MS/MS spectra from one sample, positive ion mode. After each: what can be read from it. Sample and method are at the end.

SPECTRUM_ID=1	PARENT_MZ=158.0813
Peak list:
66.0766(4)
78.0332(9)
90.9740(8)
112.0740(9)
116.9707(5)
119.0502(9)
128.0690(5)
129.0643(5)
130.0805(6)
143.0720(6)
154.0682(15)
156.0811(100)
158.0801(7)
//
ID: Ion formula probably C7H12NO3+. A better scan would help confirm this. Much of the strong signal is not assigned to this ion. Retention time: 656 s.

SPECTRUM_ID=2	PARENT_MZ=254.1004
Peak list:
54.9132(7)
79.0780(6)
86.0602(13) "C4H8NO+ (loss of C6H9NaO4)"
87.0441(100) "C4H7O2+ (loss of C6H10NNaO3)"
88.0508(9)
101.0594(19) "C5H9O2+ (loss of C5H8NNaO3)"
110.0672(6)
112.0756(26) "C6H10NO+ (loss of C4H7NaO4)"
126.0920(7) "C7H12NO+ (loss of C3H5NaO4)"
130.0828(6)
158.0784(6) "C5H13NNaO3+ (loss of C5H4O2)"
166.1720(6)
169.0957(6)
172.0965(63)
173.0970(14)
175.0484(6)
179.0475(5)
184.9783(7)
186.1148(6) "C9H16NO3+ (loss of CHNaO2)"
194.0847(6)
196.1076(5)
208.0736(6)
//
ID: Likely formula C10H17NO5 ([M+Na]+, ion C10H17NNaO5+). Class: Carboxylic acids and derivatives. Retention time: 648 s.
Structure candidates for C10H17NO5 [M+Na]+, most likely first: 2-[acetyl(2-acetyloxyethyl)amino]ethyl acetate, CC(=O)OCCN(CCOC(C)=O)C(C)=O (0.51); other (0.49)

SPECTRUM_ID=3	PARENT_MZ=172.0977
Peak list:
87.0442(100) "C4H7O2+ (loss of C4H7NO)"
93.0661(13)
96.0447(9) "C5H6NO+ (loss of C3H8O2)"
100.0759(21) "C5H10NO+ (loss of C3H4O2)"
101.0746(12)
112.0762(25) "C6H10NO+ (loss of C2H4O2)"
144.0562(10)
144.0824(8)
164.9627(6)
170.0773(9)
172.0969(10) "precursor"
//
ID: Ion formula probably C8H14NO3+. Retention time: 754 s.

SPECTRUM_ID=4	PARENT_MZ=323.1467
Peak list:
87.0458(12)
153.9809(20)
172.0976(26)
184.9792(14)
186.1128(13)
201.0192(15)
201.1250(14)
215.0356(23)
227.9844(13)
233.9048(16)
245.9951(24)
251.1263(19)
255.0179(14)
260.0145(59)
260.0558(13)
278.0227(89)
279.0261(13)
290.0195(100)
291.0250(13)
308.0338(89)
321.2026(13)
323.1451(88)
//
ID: Small ions: 87.0458 C4H7O2+. Retention time: 703 s.

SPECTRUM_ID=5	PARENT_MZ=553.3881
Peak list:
47.0146(6) "CH3O2+"
147.0101(7)
148.9858(10)
155.0291(6)
180.9570(7)
182.8928(6)
186.9093(7)
191.0217(6)
232.9109(7)
263.1984(9)
284.8095(7)
312.1700(7)
313.1813(100)
313.2281(10)
314.1873(22)
315.1771(6)
344.2285(7)
362.2457(7)
487.3877(6)
509.1770(7)
551.3514(7)
553.3863(42) "precursor"
//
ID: [M+Na]+ of C33H54O5; a weak lead is vitamin e succinate, Cc1c(C)c2c(c(C)c1OC(=O)CCC(=O)O)CCC(C)(CCCC(C)CCCC(C)CCCC(C)C)O2 or something close to it. Retention time: 624 s.
Structure candidates for C33H54O5 [M+Na]+, most likely first: vitamin e succinate, Cc1c(C)c2c(c(C)c1OC(=O)CCC(=O)O)CCC(C)(CCCC(C)CCCC(C)CCCC(C)C)O2 (0.58); other (0.42)

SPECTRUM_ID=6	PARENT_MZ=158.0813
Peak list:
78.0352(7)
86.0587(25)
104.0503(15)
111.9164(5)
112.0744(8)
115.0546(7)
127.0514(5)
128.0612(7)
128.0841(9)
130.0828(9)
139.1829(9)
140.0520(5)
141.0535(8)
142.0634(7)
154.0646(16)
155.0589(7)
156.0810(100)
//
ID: Ion formula probably C7H12NO3+. A better scan would help confirm this. Much of the strong signal is not assigned to this ion. Retention time: 816 s.

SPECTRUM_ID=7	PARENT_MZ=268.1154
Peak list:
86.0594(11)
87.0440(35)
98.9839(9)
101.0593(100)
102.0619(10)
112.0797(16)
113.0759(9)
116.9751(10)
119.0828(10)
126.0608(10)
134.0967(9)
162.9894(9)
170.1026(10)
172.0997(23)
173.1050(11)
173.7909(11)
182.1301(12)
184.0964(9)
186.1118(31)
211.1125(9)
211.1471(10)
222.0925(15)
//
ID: Small ions: 87.0440 C4H7O2+, 86.0594 C4H8NO+. Retention time: 650 s.

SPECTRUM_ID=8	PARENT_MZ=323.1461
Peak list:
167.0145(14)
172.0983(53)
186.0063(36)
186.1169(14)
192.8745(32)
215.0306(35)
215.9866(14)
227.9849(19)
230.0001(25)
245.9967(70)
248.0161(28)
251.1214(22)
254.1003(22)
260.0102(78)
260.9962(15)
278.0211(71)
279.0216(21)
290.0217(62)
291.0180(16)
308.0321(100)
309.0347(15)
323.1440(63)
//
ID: Unassigned. Retention time: 669 s.

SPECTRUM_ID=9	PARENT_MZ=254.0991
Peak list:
45.9680(6)
70.9140(6)
83.1031(6)
86.0585(11) "C4H8NO+ (loss of C6H9NaO4)"
87.0433(100) "C4H7O2+ (loss of C6H10NNaO3)"
95.0840(8)
101.0598(17) "C5H9O2+ (loss of C5H8NNaO3)"
101.0758(7)
112.0745(35)
112.0922(10)
113.0808(10)
123.8868(10)
143.9596(17)
158.0793(14) "C5H13NNaO3+ (loss of C5H4O2)"
161.0959(6)
172.0953(77)
173.1019(10)
180.0854(10) "C6H14NO5+ (loss of C4H3Na)"
184.0793(6)
186.1103(22)
196.1149(7)
237.1731(6)
//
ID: [M+Na]+ of C10H17NO5; best candidate, uncertain: 2-[acetyl(2-acetyloxyethyl)amino]ethyl acetate, CC(=O)OCCN(CCOC(C)=O)C(C)=O. A better scan would help confirm this. Retention time: 778 s.
Structure candidates for C10H17NO5 [M+Na]+, most likely first: 2-[acetyl(2-acetyloxyethyl)amino]ethyl acetate, CC(=O)OCCN(CCOC(C)=O)C(C)=O (0.59); other (0.41)

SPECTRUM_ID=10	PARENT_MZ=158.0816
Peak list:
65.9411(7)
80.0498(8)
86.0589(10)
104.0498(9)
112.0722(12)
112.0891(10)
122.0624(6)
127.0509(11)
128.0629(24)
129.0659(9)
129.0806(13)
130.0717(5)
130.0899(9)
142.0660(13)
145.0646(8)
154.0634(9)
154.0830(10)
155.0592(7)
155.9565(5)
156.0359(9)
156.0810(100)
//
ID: Ion formula probably C7H12NO3+. A better scan would help confirm this. Much of the strong signal is not assigned to this ion. Retention time: 720 s.

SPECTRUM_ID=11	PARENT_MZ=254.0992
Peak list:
83.9679(6)
85.9927(7)
86.0591(11) "C4H8NO+ (loss of C6H9NaO4)"
87.0435(100) "C4H7O2+ (loss of C6H10NNaO3)"
88.0448(16)
99.9657(6)
101.0588(19) "C5H9O2+ (loss of C5H8NNaO3)"
111.9136(6)
112.0751(12)
115.9641(7)
120.9834(4)
130.0878(5) "C6H12NO2+ (loss of C4H5NaO3)"
158.0812(8) "C7H12NO3+ (loss of C3H5NaO2)"
162.1041(6)
172.0947(70) "C6H15NNaO3+ (loss of C4H2O2)"
173.0963(11)
186.1088(5)
194.0792(4) "C8H13NNaO3+ (loss of C2H4O2)"
194.1240(6)
197.0652(5)
212.1126(5)
214.0938(5)
//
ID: [M+Na]+ of C10H17NO5; best candidate, uncertain: 2-[acetyl(2-acetyloxyethyl)amino]ethyl acetate, CC(=O)OCCN(CCOC(C)=O)C(C)=O. Retention time: 808 s.
Structure candidates for C10H17NO5 [M+Na]+, most likely first: 2-[acetyl(2-acetyloxyethyl)amino]ethyl acetate, CC(=O)OCCN(CCOC(C)=O)C(C)=O (0.59); other (0.41)

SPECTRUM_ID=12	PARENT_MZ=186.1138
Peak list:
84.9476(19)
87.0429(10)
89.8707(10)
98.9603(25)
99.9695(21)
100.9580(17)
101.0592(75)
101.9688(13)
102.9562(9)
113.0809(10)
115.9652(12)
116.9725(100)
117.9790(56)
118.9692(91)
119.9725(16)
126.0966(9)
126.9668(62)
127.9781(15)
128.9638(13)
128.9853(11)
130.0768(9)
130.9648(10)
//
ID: Ion formula probably C9H16NO3+. This spectrum alone may not be enough to confirm it. Much of the strong signal is not assigned to this ion. Retention time: 767 s.

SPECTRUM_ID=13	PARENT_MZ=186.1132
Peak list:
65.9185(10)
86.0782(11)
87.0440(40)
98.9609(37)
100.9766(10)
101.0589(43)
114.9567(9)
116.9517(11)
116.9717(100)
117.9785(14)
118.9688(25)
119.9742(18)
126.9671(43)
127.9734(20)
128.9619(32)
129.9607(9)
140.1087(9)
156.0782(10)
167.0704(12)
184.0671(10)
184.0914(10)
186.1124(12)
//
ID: Likely inorganic or metal-containing ion. A better scan would help confirm this. Retention time: 672 s.

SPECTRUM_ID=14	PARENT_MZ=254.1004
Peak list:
56.9934(5) "H2NaO2+ (loss of C10H15NO3)"
86.0576(7)
87.0440(100) "C4H7O2+ (loss of C6H10NNaO3)"
88.0502(7)
100.0736(5)
101.0609(15) "C5H9O2+ (loss of C5H8NNaO3)"
107.0599(6)
112.0767(19) "C6H10NO+ (loss of C4H7NaO4)"
151.0773(7) "C9H11O2+ (loss of CH6NNaO3)"
167.1164(6)
170.0975(5)
172.0963(83)
173.0981(6)
181.1127(5)
184.0830(6)
184.9812(11)
186.1095(6)
194.0774(6) "C8H13NNaO3+ (loss of C2H4O2)"
196.0714(6)
199.0946(5)
204.0134(6)
213.1304(5)
//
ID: [M+Na]+ of C10H17NO5; best candidate, uncertain: 2-[acetyl(2-acetyloxyethyl)amino]ethyl acetate, CC(=O)OCCN(CCOC(C)=O)C(C)=O. Retention time: 712 s.
Structure candidates for C10H17NO5 [M+Na]+, most likely first: 2-[acetyl(2-acetyloxyethyl)amino]ethyl acetate, CC(=O)OCCN(CCOC(C)=O)C(C)=O (0.60); other (0.40)

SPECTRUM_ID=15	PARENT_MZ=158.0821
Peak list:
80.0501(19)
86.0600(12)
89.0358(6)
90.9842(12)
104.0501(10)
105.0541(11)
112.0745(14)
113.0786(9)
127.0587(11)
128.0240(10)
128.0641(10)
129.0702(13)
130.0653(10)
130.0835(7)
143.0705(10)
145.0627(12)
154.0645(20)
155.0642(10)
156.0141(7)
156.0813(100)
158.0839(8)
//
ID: Ion formula probably C7H12NO3+. A better scan would help confirm this. Much of the strong signal is not assigned to this ion. Retention time: 752 s.

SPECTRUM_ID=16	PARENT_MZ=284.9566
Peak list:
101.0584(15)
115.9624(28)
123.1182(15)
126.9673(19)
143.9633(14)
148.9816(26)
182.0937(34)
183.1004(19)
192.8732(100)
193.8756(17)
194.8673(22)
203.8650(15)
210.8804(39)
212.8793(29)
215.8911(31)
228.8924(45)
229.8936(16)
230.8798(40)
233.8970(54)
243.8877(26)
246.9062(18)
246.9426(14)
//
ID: Losses from the precursor: C4H8 to 228.8924. Retention time: 728 s.

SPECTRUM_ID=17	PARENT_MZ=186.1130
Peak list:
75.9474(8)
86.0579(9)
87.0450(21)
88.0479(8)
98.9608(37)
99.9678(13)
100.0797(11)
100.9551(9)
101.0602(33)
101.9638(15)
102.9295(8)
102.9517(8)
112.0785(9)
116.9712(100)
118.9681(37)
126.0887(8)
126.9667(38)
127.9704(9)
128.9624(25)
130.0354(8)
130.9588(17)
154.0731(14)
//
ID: Ion formula probably C9H16NO3+. This spectrum alone may not be enough to confirm it. Much of the strong signal is not assigned to this ion. Retention time: 799 s.

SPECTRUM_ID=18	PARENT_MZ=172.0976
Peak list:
54.9472(8)
87.0430(100) "C4H7O2+ (loss of C4H7NO)"
88.0461(21)
93.0568(9)
100.0758(10) "C5H10NO+ (loss of C3H4O2)"
100.1096(7)
112.0744(17) "C6H10NO+ (loss of C2H4O2)"
119.0592(10)
130.0927(8)
131.0621(8)
141.0683(9)
152.0655(10)
155.0567(5)
172.1010(11)
//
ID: Likely formula C8H13NO3 ([M+H]+, ion C8H14NO3+). A better scan would help confirm this. Retention time: 658 s.

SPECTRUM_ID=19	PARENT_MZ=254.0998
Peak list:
50.8972(7)
86.0632(9)
86.9858(9)
87.0433(100) "C4H7O2+ (loss of C6H10NNaO3)"
88.0477(14)
100.0860(7)
101.0598(26) "C5H9O2+ (loss of C5H8NNaO3)"
104.0513(7) "C7H6N+ (loss of C3H11NaO5)"
112.0762(15) "C6H10NO+ (loss of C4H7NaO4)"
114.0863(12)
144.9948(7)
157.0851(8)
158.0857(8)
169.9729(11)
172.0975(84) "C8H14NO3+ (loss of C2H3NaO2)"
173.0990(9)
184.9822(9)
186.1110(11)
186.1300(7)
189.0458(7)
194.0832(7) "C10H12NO3+ (loss of H5NaO2)"
212.1127(10)
//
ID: [M+Na]+ of C10H17NO5; best candidate, uncertain: 2-[acetyl(2-acetyloxyethyl)amino]ethyl acetate, CC(=O)OCCN(CCOC(C)=O)C(C)=O. Retention time: 680 s.
Structure candidates for C10H17NO5 [M+Na]+, most likely first: 2-[acetyl(2-acetyloxyethyl)amino]ethyl acetate, CC(=O)OCCN(CCOC(C)=O)C(C)=O (0.59); other (0.41)

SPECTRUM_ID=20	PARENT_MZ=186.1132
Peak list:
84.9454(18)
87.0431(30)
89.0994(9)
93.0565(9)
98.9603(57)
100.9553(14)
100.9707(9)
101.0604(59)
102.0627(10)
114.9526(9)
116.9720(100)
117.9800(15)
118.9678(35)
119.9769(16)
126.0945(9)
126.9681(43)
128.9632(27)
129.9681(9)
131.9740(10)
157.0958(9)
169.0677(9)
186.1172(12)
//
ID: Ion formula probably C9H16NO3+. This spectrum alone may not be enough to confirm it. Much of the strong signal is not assigned to this ion. Retention time: 736 s.

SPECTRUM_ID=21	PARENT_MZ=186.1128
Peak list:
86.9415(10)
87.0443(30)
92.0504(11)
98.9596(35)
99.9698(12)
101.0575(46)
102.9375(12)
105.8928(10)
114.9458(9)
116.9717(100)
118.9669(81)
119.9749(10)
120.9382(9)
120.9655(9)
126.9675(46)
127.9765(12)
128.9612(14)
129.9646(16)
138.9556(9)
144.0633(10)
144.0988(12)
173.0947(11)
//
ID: Ion formula probably C9H16NO3+. This spectrum alone may not be enough to confirm it. Much of the strong signal is not assigned to this ion. Retention time: 704 s.

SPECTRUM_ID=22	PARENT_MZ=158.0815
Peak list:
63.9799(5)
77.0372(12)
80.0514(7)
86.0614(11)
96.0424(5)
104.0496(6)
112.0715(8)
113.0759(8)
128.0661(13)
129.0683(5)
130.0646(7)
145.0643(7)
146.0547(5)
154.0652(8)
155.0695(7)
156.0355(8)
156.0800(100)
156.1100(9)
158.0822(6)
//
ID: Ion formula probably C7H12NO3+. A better scan would help confirm this. Much of the strong signal is not assigned to this ion. Retention time: 784 s.

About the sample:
Source given for the study: environmental samples
MS platform: maXis
Preparation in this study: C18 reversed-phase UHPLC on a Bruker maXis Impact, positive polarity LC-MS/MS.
Setting: cave
Material: bacterial isolate
Data set: Cave Bacteria Metabolic Profiling
